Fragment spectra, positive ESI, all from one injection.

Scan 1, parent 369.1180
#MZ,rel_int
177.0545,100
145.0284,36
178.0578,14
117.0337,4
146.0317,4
[M+H]+ of C17H20O9; best candidate, uncertain: 3-O-Feruloylquinic acid, COc1cc(C=CC(=O)OC2CC(O)(C(=O)O)CC(O)C2O)ccc1O. Class: Organooxygen compounds. tR 1.8 min.
Assigned peaks: m/z 117.0337 C8H5O+; m/z 145.0284 C9H5O2+; m/z 177.0545 C10H9O3+
Candidates for C17H20O9 [M+H]+, with the chance of each: 3-O-Feruloylquinic acid, COc1cc(C=CC(=O)OC2CC(O)(C(=O)O)CC(O)C2O)ccc1O (0.68); COc1ccc(C=CC(=O)OC2CC(O)(C(=O)O)CC(O)C2O)cc1O (0.08); 4-Feruloylquinic acid, COc1cc(C=CC(=O)OC2C(O)CC(O)(C(=O)O)CC2O)ccc1O (0.04); something else (0.20)

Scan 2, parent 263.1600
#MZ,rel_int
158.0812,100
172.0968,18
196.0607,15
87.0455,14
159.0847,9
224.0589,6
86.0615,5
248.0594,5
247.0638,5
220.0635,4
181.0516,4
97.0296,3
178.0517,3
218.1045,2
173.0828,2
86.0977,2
Mass differences fit C3H9NO2 to 172.0968. By mass alone: 158.0812 C7H12NO3+. Tentative formulas, best first: C11H23N2O5+, score 0.08. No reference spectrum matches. tR 1.9 min.

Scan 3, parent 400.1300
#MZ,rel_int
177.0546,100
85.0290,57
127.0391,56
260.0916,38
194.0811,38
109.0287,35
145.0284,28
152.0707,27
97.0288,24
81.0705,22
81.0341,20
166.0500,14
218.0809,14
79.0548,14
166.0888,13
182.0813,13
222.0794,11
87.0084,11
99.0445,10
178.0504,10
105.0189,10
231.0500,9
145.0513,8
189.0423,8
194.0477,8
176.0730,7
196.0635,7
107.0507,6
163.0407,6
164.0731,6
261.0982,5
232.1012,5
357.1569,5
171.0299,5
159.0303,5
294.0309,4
By mass alone: 152.0707 C8H10NO2+, 145.0513 C7H5N4+, 127.0391 C6H7O3+, 109.0287 C6H5O2+, 105.0189 C3H5O4+, 99.0445 C5H7O2+, 97.0288 C5H5O2+, 87.0084 C3H3O3+, 85.0290 C4H5O2+, 81.0705 C6H9+, 81.0341 C5H5O+, 79.0548 C6H7+. Tentative formulas, best first: C23H18N3O4+, score 0.13. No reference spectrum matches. tR 1.9 min.

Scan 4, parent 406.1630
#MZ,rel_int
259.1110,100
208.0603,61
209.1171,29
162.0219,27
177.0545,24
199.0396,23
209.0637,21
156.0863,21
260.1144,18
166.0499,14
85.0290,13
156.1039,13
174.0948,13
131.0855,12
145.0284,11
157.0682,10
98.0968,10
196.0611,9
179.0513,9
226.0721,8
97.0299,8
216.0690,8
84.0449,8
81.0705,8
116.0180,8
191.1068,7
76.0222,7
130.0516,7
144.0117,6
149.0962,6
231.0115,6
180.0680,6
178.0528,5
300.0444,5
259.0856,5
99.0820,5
Ion formula probably C16H28N3O7S+. A better scan would help confirm this. tR 1.9 min.
Assigned peaks: m/z 76.0222 C2H6NS+; m/z 81.0705 C6H9+; m/z 84.0449 C4H6NO+; m/z 85.0290 C4H5O2+; m/z 98.0968 C6H12N+; m/z 131.0855 C10H11+; m/z 144.0117 C5H6NO2S+; m/z 145.0284 C9H5O2+; m/z 149.0962 C10H13O+; m/z 157.0682 C8H13OS+; m/z 162.0219 C5H8NO3S+; m/z 166.0499 C8H8NO3+; m/z 174.0948 C8H16NOS+; m/z 177.0545 C10H9O3+; m/z 191.1068 C12H15O2+; m/z 196.0611 C9H10NO4+; m/z 208.0603 C10H10NO4+; m/z 209.1171 C12H17O3+; m/z 216.0690 C9H14NO3S+; m/z 226.0721 C10H12NO5+; m/z 259.0856 C8H19O7S+; m/z 259.1110 C11H19N2O3S+
Candidates for C16H27N3O7S [M+H]+, with the chance of each: CCCC(CC=O)SCC(NC(=O)CCC(N)C(=O)O)C(=O)NCC(=O)O (0.24); something else (0.76)

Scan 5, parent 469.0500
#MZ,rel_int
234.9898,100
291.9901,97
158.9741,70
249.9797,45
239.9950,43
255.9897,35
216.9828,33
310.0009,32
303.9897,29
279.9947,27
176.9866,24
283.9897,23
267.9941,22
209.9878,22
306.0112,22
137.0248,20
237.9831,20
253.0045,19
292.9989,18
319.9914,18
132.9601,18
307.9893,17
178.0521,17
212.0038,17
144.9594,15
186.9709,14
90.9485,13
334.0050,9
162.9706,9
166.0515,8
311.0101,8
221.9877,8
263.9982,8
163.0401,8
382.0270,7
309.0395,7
Reads as iron adduct ion (FeC12H21N4O12+). A better scan would help confirm this. tR 1.9 min.

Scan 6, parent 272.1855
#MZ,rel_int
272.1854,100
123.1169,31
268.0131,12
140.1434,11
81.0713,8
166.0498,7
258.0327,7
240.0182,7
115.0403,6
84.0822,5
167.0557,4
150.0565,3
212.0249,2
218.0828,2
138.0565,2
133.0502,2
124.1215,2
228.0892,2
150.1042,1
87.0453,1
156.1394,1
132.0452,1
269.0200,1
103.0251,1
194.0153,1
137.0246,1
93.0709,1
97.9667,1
Tentatively CC1(C)CC(OC(=O)CCCC(=O)O)CC(C)(C)N1 or a related isomer (C14H25NO4, [M+H]+). tR 1.9 min.

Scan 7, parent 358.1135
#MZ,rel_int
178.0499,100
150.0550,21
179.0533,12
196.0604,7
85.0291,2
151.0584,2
Likely HMBOA + O-Hex, COc1ccc2c(c1)OC(OC1OC(CO)C(O)C(O)C1O)C(=O)N2 or a close isomer (C15H19NO9, [M+H]+). tR 2.0 min.
Assigned peaks: m/z 150.0550 C8H8NO2+; m/z 178.0499 C9H8NO3+; m/z 196.0604 C9H10NO4+
Candidates for C15H19NO9 [M+H]+, with the chance of each: HMBOA + O-Hex, COc1ccc2c(c1)OC(OC1OC(CO)C(O)C(O)C1O)C(=O)N2 (0.75); COc1ccc2c(c1)OC(C1OC(CO)C(O)C(O)C1O)C(=O)N2O (0.03); something else (0.22)

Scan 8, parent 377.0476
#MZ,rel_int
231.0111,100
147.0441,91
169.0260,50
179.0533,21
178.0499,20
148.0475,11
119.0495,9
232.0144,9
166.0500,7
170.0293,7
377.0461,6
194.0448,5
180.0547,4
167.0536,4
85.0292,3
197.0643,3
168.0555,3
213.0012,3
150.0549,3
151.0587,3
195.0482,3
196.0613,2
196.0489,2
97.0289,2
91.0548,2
[M+Na]+ of C15H14O10; best candidate, uncertain: O=C(O)CC(O)(C(=O)O)C(OC(=O)C=Cc1ccc(O)cc1)C(=O)O. tR 2.0 min.
Assigned peaks: m/z 119.0495 C8H7O+; m/z 147.0441 C9H7O2+; m/z 169.0260 C9H6NaO2+; m/z 231.0111 C6H8NaO8+; m/z 377.0461 precursor
Candidates for C15H14O10 [M+Na]+, with the chance of each: O=C(O)CC(O)(C(=O)O)C(OC(=O)C=Cc1ccc(O)cc1)C(=O)O (0.59); something else (0.41)

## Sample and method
Sample origin: Zea mays
Mass spectrometer: Q-Exactive
Run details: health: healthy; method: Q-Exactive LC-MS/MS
Dataset: 3D-Maize I
